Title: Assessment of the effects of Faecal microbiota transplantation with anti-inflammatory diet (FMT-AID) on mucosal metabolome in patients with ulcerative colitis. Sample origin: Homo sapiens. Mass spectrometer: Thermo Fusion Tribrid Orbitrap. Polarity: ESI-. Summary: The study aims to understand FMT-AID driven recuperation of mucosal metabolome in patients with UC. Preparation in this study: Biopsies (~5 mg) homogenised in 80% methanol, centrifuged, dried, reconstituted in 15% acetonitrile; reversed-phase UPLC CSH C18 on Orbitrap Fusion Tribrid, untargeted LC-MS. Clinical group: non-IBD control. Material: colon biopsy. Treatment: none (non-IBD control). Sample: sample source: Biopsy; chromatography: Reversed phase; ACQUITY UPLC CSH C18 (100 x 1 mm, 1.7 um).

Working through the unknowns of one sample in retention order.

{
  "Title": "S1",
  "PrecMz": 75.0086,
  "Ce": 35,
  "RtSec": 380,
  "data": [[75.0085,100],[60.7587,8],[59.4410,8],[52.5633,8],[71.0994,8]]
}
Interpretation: The ion is C2H3O3-. A better scan would help confirm this.

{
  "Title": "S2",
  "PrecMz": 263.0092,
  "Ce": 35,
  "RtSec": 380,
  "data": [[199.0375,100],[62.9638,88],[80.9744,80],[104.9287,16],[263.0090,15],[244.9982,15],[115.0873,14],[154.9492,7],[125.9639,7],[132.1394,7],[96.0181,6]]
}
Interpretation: Tentative composition C5H13O8P2-.
Peaks: 80.9744: H2O3P- | 244.9982: C5H11O7P2- loss of H2O | 263.0090: C5H13O8P2- precursor

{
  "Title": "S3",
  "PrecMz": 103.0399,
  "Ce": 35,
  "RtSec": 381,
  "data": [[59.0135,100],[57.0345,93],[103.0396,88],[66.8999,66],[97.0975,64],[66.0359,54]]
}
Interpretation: Tentative composition C4H7O3-. The spectrum may be mixed.
Peaks: 57.0345: C3H5O- loss of CH2O2 | 59.0135: C2H3O2- loss of C2H4O | 103.0396: C4H7O3- precursor

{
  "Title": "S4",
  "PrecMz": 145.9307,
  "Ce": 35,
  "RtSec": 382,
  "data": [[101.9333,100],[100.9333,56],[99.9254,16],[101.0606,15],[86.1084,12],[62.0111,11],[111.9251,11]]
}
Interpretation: Reads as inorganic or metal-containing ion.

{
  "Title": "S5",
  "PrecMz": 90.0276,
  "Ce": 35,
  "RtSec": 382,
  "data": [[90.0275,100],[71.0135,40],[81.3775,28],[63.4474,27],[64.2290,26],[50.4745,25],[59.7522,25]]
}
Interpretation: Tentative composition C3H5O3-. The selected precursor is its M+1 isotope peak.

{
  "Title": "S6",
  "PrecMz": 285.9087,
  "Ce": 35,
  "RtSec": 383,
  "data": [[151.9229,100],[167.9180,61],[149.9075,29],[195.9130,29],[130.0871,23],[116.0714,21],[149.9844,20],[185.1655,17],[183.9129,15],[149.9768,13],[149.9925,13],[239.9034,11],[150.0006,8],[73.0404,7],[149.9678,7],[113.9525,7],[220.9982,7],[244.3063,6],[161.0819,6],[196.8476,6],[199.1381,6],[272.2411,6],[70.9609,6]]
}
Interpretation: Reads as inorganic or metal-containing ion. The spectrum may be mixed.

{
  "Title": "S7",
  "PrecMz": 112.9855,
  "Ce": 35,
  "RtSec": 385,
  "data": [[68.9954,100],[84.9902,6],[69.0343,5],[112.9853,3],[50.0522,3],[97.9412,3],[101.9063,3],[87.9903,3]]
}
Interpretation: Likely Trifluoroacetic acid, O=C(O)C(F)(F)F (C2HF3O2, [M-H]-).
Chance of each structure for C2HF3O2 [M-H]-: Trifluoroacetic acid, O=C(O)C(F)(F)F (81%) | something else (19%)
Peaks: 68.9954: CF3- loss of CO2 | 84.9902: CF3O- loss of CO | 112.9853: C2F3O2- precursor

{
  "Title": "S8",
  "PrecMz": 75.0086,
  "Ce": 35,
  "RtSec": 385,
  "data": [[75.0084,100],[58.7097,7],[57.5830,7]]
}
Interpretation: The ion is C2H3O3-. A better scan would help confirm this.
